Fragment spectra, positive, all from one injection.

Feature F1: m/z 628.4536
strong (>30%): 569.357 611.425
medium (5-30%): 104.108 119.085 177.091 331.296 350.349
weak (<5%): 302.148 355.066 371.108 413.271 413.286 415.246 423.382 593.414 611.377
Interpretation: Neutral losses: NH3 to 611.425. Small ions: 119.085 C9H11+. No confident formula. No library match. Observed at 257 s.

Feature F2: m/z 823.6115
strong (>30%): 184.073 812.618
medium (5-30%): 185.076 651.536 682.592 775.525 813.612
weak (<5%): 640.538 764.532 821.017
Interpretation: Ion formula probably C45H89KN2O6P+. This ion alone may not settle the call. Observed at 425 s.

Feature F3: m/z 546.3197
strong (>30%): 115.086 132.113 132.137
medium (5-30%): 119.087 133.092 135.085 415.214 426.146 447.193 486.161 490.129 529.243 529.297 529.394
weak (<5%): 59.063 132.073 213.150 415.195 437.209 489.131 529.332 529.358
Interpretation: Small ions: 132.113 C5H14N3O+, 119.087 C9H11+, 115.086 C5H11N2O+. Ranked ion formulas (unconfirmed): C24H42F2N7O5+ 0.27. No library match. Observed at 47 s.

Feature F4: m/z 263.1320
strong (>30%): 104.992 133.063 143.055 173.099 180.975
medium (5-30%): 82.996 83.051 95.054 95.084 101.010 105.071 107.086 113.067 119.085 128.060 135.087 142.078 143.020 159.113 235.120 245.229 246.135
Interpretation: Small ions: 119.085 C9H11+, 107.086 C8H11+. No confident formula. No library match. Observed at 53 s.

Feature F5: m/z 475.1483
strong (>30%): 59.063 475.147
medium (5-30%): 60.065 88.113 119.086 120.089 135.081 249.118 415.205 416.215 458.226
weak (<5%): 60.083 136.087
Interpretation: Small ions: 135.081 C9H11O+, 119.086 C9H11+, 88.113 C5H14N+. No confident formula. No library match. Observed at 34 s.

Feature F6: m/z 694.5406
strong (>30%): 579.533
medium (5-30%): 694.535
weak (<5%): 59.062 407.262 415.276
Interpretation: Ion formula probably C37H77NO8P+. A better scan would help confirm this. Observed at 227 s.

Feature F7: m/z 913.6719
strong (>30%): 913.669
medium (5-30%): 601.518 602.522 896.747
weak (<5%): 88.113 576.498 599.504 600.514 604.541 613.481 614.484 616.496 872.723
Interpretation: Ion formula probably C57H94KO6+. Observed at 590 s.
Fragment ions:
913.669: C57H94KO6+ (precursor)
602.522: C41H71K+•
601.518: C39H69O4+
600.514: C39H68O4+•
599.504: C39H67O4+

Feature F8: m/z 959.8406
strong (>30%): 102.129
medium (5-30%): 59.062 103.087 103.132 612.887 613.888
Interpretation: Small ions: 103.087 C4H11N2O+, 102.129 C6H16N+. No confident formula. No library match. Observed at 628 s.

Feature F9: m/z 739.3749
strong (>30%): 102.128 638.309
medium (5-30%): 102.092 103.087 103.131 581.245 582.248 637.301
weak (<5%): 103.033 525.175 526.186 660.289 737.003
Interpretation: Small ions: 103.087 C4H11N2O+, 102.128 C6H16N+, 102.092 C5H12NO+. No confident formula. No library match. Observed at 160 s.

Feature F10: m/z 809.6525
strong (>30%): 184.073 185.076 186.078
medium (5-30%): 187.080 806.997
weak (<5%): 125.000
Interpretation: Likely formula C47H89N2O6P ([M+H]+, ion C47H90N2O6P+). Observed at 367 s.
Fragment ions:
186.078: C11H10N2O+•
184.073: C5H15NO4P+
125.000: C2H6O4P+

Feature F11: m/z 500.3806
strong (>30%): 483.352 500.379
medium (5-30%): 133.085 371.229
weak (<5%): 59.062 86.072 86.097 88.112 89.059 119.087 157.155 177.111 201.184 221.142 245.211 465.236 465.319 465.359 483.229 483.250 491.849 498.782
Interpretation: Ion formula probably C24H54NO9+. This spectrum alone may not be enough to confirm it. Observed at 42 s.
Fragment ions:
500.379: C24H54NO9+ (precursor)
483.352: C24H51O9+ (loss of NH3)
371.229: C16H35O9+
245.211: C14H29O3+
201.184: C12H25O2+
177.111: C8H17O4+
89.059: C4H9O2+
Structure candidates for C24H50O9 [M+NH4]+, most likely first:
CCCCCCCCOCCOCCOCCOCCOCCOCCOCCOCCO: 30%
CCCCC(CC)COCCOCCOCCOCCOCCOCCOCCOCCO: 6%
other: 64%

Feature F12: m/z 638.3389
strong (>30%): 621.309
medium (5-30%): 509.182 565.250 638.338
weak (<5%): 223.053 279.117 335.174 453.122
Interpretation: Ion formula probably C33H54NO7P2+. Observed at 364 s.
Fragment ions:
638.338: C33H54NO7P2+ (precursor)
621.309: C33H51O7P2+ (loss of NH3)
565.250: C29H43O7P2+ (loss of C4H11N)

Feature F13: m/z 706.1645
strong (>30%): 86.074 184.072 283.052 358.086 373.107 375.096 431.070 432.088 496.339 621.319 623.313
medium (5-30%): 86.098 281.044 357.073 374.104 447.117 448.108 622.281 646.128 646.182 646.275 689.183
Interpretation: No confident formula. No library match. Observed at 284 s.

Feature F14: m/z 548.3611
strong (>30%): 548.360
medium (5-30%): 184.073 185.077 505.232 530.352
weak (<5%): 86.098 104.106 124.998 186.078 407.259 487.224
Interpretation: Ion formula probably C28H53NO7P+. What was isolated is the M+2 isotope of that ion. Observed at 87 s.

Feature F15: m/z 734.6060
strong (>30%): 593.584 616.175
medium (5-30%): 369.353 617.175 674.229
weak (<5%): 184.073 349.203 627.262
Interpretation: Composition C41H85NO7P+; not identified further. Observed at 493 s.

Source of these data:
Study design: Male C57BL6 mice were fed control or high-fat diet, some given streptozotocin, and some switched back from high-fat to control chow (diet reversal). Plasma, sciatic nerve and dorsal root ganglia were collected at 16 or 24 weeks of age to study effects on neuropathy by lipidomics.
Sample: run type: pooled QC
Title: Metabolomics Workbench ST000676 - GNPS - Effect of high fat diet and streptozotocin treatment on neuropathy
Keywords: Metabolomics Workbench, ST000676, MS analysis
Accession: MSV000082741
